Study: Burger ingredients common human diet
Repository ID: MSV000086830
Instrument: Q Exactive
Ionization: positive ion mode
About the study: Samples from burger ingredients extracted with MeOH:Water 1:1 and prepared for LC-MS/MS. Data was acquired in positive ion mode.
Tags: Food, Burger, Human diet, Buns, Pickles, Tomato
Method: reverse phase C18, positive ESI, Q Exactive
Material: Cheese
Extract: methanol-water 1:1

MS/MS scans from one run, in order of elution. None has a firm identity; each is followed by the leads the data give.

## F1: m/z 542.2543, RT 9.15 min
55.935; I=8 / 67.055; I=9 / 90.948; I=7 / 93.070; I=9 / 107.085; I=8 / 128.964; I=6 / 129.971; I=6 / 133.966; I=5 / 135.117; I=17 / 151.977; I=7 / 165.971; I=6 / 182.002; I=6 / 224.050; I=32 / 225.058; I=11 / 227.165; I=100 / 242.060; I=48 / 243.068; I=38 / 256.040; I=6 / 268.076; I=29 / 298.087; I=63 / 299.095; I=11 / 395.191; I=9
Small ions: 135.117 C10H15+, 107.085 C8H11+, 93.070 C7H9+, 67.055 C5H7+. No formula scored well. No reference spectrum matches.

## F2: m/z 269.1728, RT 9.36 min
67.055; I=8 <C5H7+> / 69.070; I=5 <C5H9+> / 71.050; I=6 <C4H7O+ (loss of C9H19NaO3)> / 71.086; I=26 <C5H11+ (loss of C8H15NaO4)> / 81.070; I=11 <C6H9+ (loss of C7H17NaO4)> / 83.086; I=6 <C6H11+ (loss of C7H15NaO4)> / 93.070; I=6 <C7H9+ (loss of C6H17NaO4)> / 95.085; I=11 <C7H11+ (loss of C6H15NaO4)> / 97.065; I=7 <C6H9O+ (loss of C7H17NaO3)> / 99.081; I=18 <C6H11O+ (loss of C7H15NaO3)> / 107.086; I=4 <C8H11+ (loss of C5H15NaO4)> / 109.101; I=7 <C8H13+ (loss of C5H13NaO4)> / 119.086; I=7 <C9H11+ (loss of C4H15NaO4)> / 121.101; I=6 <C9H13+ (loss of C4H13NaO4)> / 135.117; I=18 <C10H15+ (loss of C3H11NaO4)> / 137.097; I=5 <C9H13O+ (loss of C4H13NaO3)> / 149.132; I=4 <C11H17+ (loss of C2H9NaO4)> / 153.127; I=6 <C10H17O+ (loss of C3H9NaO3)> / 215.180; I=6 / 233.192; I=5 / 251.201; I=32 / 269.173; I=100 <C13H26NaO4+ (precursor)>
Likely formula C13H26O4 ([M+Na]+, ion C13H26NaO4+). This ion alone may not settle the call.

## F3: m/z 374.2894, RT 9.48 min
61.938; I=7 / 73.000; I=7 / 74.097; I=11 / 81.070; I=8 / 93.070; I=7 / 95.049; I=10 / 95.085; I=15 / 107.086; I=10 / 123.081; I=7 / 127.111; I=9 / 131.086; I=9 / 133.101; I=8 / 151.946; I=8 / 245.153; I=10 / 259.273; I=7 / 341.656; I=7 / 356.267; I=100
Small ions: 133.101 C10H13+, 131.086 C10H11+, 123.081 C8H11O+, 107.086 C8H11+, 95.085 C7H11+, 95.049 C6H7O+, 93.070 C7H9+, 81.070 C6H9+, 74.097 C4H12N+. No formula scored well. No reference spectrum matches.

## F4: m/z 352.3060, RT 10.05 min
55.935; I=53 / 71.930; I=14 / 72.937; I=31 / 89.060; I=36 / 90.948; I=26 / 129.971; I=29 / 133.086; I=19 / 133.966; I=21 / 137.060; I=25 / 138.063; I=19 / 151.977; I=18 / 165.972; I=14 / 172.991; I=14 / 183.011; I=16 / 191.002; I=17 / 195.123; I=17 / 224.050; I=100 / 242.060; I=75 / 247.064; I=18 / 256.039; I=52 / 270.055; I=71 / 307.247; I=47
Ion formula probably C18H42NO5+. This spectrum alone may not be enough to confirm it. Some main peaks are unassigned, so the spectrum may be mixed.

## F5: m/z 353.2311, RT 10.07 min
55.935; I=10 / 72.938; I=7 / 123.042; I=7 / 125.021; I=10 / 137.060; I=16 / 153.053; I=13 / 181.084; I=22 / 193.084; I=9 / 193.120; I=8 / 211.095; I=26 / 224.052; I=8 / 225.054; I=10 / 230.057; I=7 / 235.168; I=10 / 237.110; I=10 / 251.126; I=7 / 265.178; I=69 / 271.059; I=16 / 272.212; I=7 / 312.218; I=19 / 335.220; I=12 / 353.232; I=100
Ion formula probably C20H33O5+. This scan alone may not settle the call.

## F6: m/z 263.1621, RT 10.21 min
67.055; I=17 <C5H7+ (loss of C9H17NaO3)> / 79.055; I=8 <C6H7+ (loss of C8H17NaO3)> / 81.070; I=38 <C6H9+ (loss of C8H15NaO3)> / 85.065; I=15 <C5H9O+ (loss of C9H15NaO2)> / 93.070; I=13 <C7H9+ (loss of C7H15NaO3)> / 95.086; I=34 <C7H11+ (loss of C7H13NaO3)> / 105.070; I=8 <C8H9+ (loss of C6H15NaO3)> / 107.086; I=21 <C8H11+ (loss of C6H13NaO3)> / 109.065; I=8 <C7H9O+ (loss of C7H15NaO2)> / 109.102; I=14 <C8H13+ (loss of C6H11NaO3)> / 121.101; I=39 <C9H13+ (loss of C5H11NaO3)> / 123.117; I=25 <C9H15+ (loss of C5H9NaO3)> / 127.075; I=13 <C7H11O2+ (loss of C7H13NaO)> / 133.102; I=13 <C10H13+ (loss of C4H11NaO3)> / 135.117; I=15 <C10H15+ (loss of C4H9NaO3)> / 147.117; I=15 <C11H15+ (loss of C3H9NaO3)> / 149.132; I=33 <C11H17+ (loss of C3H7NaO3)> / 161.133; I=12 <C12H17+ (loss of C2H7NaO3)> / 163.149; I=16 <C12H19+ (loss of C2H5NaO3)> / 245.189; I=8 / 245.228; I=11 / 263.163; I=100 <C14H24NaO3+ (precursor)>
Ion formula probably C14H24NaO3+.

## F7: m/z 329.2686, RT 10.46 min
55.055; I=30 <C4H7+> / 57.070; I=29 <C4H9+> / 67.055; I=47 <C5H7+> / 69.070; I=55 <C5H9+> / 81.070; I=79 <C6H9+> / 83.086; I=65 <C6H11+> / 93.070; I=29 <C7H9+> / 95.086; I=63 <C7H11+> / 97.065; I=19 <C6H9O+> / 97.101; I=54 <C7H13+> / 107.086; I=34 <C8H11+> / 109.101; I=38 <C8H13+> / 121.101; I=84 <C9H13+> / 123.117; I=33 <C9H15+> / 135.117; I=65 <C10H15+ (loss of C9H22O4)> / 137.133; I=21 <C10H17+ (loss of C9H20O4)> / 149.133; I=28 <C11H17+ (loss of C8H20O4)> / 163.149; I=21 <C12H19+ (loss of C7H18O4)> / 219.211; I=70 <C16H27+ (loss of C3H10O4)> / 237.222; I=100 <C16H29O+ (loss of C3H8O3)> / 311.259; I=75 <C19H35O3+ (loss of H2O)> / 329.269; I=59 <C19H37O4+ (precursor)>
Tentatively the lipid MG 16:1 (C19H36O4, [M+H]+).

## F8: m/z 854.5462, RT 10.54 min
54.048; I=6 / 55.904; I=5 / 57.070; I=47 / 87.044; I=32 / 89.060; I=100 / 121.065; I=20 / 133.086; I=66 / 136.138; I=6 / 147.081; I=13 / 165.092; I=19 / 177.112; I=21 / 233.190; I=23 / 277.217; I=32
Small ions: 165.092 C10H13O2+, 133.086 C6H13O3+, 121.065 C8H9O+, 89.060 C4H9O2+, 87.044 C4H7O2+, 57.070 C4H9+. No formula scored well. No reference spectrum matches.

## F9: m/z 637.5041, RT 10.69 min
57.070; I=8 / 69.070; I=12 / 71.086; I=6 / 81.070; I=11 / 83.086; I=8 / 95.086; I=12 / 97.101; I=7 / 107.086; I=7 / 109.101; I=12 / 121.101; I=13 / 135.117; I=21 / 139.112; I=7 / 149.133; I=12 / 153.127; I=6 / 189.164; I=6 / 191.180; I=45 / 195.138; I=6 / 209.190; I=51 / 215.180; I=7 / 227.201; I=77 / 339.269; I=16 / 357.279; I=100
Small ions: 153.127 C10H17O+, 149.133 C11H17+, 139.112 C9H15O+, 135.117 C10H15+, 121.101 C9H13+, 109.101 C8H13+, 107.086 C8H11+, 97.101 C7H13+, 95.086 C7H11+, 83.086 C6H11+, 81.070 C6H9+, 71.086 C5H11+, 69.070 C5H9+, 57.070 C4H9+. No formula scored well. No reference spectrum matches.

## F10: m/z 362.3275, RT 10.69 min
57.034; I=12 <C3H5O+> / 67.055; I=11 <C5H7+> / 69.070; I=23 <C5H9+> / 81.070; I=25 <C6H9+> / 83.086; I=17 <C6H11+> / 85.065; I=8 <C5H9O+> / 95.086; I=26 <C7H11+> / 97.101; I=21 <C7H13+> / 107.086; I=7 <C8H11+> / 109.101; I=22 <C8H13+> / 111.117; I=12 <C8H15+> / 121.101; I=11 <C9H13+> / 123.117; I=10 <C9H15+> / 135.117; I=11 <C10H15+> / 147.117; I=8 <C11H15+> / 161.133; I=7 <C12H17+> / 207.211; I=8 / 217.196; I=11 / 235.206; I=9 / 253.217; I=7 / 271.227; I=52 / 327.253; I=100
Ion formula probably C20H44NO4+. This ion alone may not settle the call.

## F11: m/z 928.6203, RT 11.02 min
57.070; I=43 <C4H9+> / 73.065; I=4 <C4H9O+> / 87.044; I=39 <C4H7O2+> / 89.060; I=100 <C4H9O2+> / 91.885; I=3 / 117.091; I=4 / 121.065; I=15 <C8H9O+> / 131.071; I=7 <C6H11O3+> / 133.086; I=54 <C6H13O3+> / 147.081; I=9 <C10H11O+> / 149.096; I=6 <C10H13O+> / 163.111; I=3 / 165.091; I=5 <C10H13O2+> / 175.096; I=5 <C8H15O4+> / 177.112; I=12 <C8H17O4+> / 193.123; I=3 / 233.190; I=23 <C16H25O+> / 259.206; I=4 / 277.216; I=19 <C18H29O2+> / 396.702; I=3 / 407.670; I=3 / 633.444; I=3
[M+NH4]+ of C46H86O17; a weak lead is CC(C)(C)CC(C)(C)c1ccc(OCCOCCOCCOCCOCCOCCOCCOCCOCCOCCOCCOCCOCCOCCOCCOCCO)cc1 or something close to it.
Possible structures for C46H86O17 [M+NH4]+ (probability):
- CC(C)(C)CC(C)(C)c1ccc(OCCOCCOCCOCCOCCOCCOCCOCCOCCOCCOCCOCCOCCOCCOCCOCCO)cc1 35%
- CCCCCCCCc1ccc(OCCOCCOCCOCCOCCOCCOCCOCCOCCOCCOCCOCCOCCOCCOCCOCCO)cc1 25%
- something else 40%

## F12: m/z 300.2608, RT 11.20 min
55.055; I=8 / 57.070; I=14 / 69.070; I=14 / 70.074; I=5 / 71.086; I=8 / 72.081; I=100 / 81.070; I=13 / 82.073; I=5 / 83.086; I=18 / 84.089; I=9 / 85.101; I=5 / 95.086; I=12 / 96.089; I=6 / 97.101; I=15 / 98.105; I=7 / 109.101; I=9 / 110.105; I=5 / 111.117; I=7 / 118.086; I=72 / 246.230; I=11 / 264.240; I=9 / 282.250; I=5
Ion formula probably C18H35O3+. The selected precursor is its M+1 isotope peak.

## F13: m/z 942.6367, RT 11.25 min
57.070; I=11 <C4H9+> / 71.086; I=30 <C5H11+> / 73.029; I=4 / 73.065; I=4 <C4H9O+> / 85.101; I=21 <C6H13+> / 87.044; I=36 <C4H7O2+> / 89.060; I=100 <C4H9O2+> / 91.891; I=4 / 117.092; I=6 <C6H13O2+> / 121.065; I=10 <C8H9O+> / 131.070; I=15 <C6H11O3+> / 133.086; I=57 <C6H13O3+> / 135.081; I=5 <C9H11O+> / 147.081; I=8 <C10H11O+> / 149.097; I=5 <C10H13O+> / 163.112; I=5 <C11H15O+> / 175.096; I=5 <C8H15O4+> / 177.112; I=11 <C8H17O4+> / 247.206; I=13 <C17H27O+> / 273.223; I=4 / 291.233; I=12 <C19H31O2+> / 714.517; I=4
[M+NH4]+ of C47H88O17; a weak lead is CCCCCCCCCc1ccc(OCCOCCOCCOCCOCCOCCOCCOCCOCCOCCOCCOCCOCCOCCOCCOCCO)cc1 or something close to it.
Possible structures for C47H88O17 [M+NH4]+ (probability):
- CCCCCCCCCc1ccc(OCCOCCOCCOCCOCCOCCOCCOCCOCCOCCOCCOCCOCCOCCOCCOCCO)cc1 37%
- CCCCCCC(C)(C)c1ccc(OCCOCCOCCOCCOCCOCCOCCOCCOCCOCCOCCOCCOCCOCCOCCOCCO)cc1 7%
- CCCCCC(C)(CC)c1ccc(OCCOCCOCCOCCOCCOCCOCCOCCOCCOCCOCCOCCOCCOCCOCCOCCO)cc1 6%
- CCCC(C)(CC(C)C)c1ccc(OCCOCCOCCOCCOCCOCCOCCOCCOCCOCCOCCOCCOCCOCCOCCOCCO)cc1 6%
- something else 44%

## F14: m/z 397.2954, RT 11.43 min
57.070; I=31 <C4H9+> / 71.086; I=53 <C5H11+> / 85.101; I=37 <C6H13+> / 89.060; I=66 / 93.070; I=11 <C7H9+> / 103.054; I=3 / 119.085; I=19 <C9H11+> / 121.065; I=100 <C8H9O+> / 133.086; I=38 / 135.081; I=8 <C9H11O+> / 147.081; I=8 <C10H11O+> / 165.091; I=54 <C10H13O2+> / 177.112; I=8 / 193.917; I=4 / 209.117; I=13 <C12H17O3+ (loss of C11H24O2)> / 238.143; I=3 / 247.207; I=7 / 271.155; I=72 <C14H23O5+ (loss of C9H18)> / 291.233; I=7 <C19H31O2+ (loss of C4H10O3)> / 338.188; I=5 / 356.248; I=5 / 397.291; I=7 <C23H41O5+ (precursor)>
[M+H]+ of C23H40O5; a weak lead is nonoxynol 4, CCCCCCCCCc1ccc(OCCOCCOCCOCCO)cc1 or something close to it.
Possible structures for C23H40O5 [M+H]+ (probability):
- CCCCCCC(C)(C)c1ccc(OCCOCCOCCOCCO)cc1 25%
- nonoxynol 4, CCCCCCCCCc1ccc(OCCOCCOCCOCCO)cc1 19%
- something else 56%

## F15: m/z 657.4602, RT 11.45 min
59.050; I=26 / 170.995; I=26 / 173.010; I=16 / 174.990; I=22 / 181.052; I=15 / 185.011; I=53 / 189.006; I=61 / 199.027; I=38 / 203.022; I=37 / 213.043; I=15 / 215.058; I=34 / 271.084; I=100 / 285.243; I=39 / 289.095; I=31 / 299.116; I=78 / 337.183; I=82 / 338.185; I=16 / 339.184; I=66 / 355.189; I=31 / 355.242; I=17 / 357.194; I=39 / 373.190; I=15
Candidate ion formulas, none certain: C35H66N2O7P+, score 0.57. If right, neutral C35H65N2O7P, [M+H]+. If C35H66N2O7P+: main product ions: 373.190 C17H30N2O5P+, 357.194 C17H30N2O4P+, 355.242 C27H31+, 355.189 C15H32O7P+, 339.184 C17H28N2O3P+, 299.116 C13H20N2O4P+, 289.095 C11H18N2O5P+, 285.243 C17H33O3+, 271.084 C11H16N2O4P+, 215.058 C8H12N2O3P+, 213.043 C8H10N2O3P+, 203.022 C6H8N2O4P+, 199.027 C7H8N2O3P+, 189.006 C5H6N2O4P+, 185.011 C6H6N2O3P+, 174.990 C4H4N2O4P+, 170.995 C5H4N2O3P+, 59.050 C3H7O+. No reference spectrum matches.

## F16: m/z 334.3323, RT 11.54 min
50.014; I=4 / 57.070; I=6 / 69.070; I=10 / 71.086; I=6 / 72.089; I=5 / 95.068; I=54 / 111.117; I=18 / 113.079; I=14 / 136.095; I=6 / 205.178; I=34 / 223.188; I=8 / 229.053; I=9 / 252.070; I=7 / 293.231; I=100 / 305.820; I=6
Small ions: 111.117 C8H15+, 71.086 C5H11+, 69.070 C5H9+, 57.070 C4H9+. No formula scored well. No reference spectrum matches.
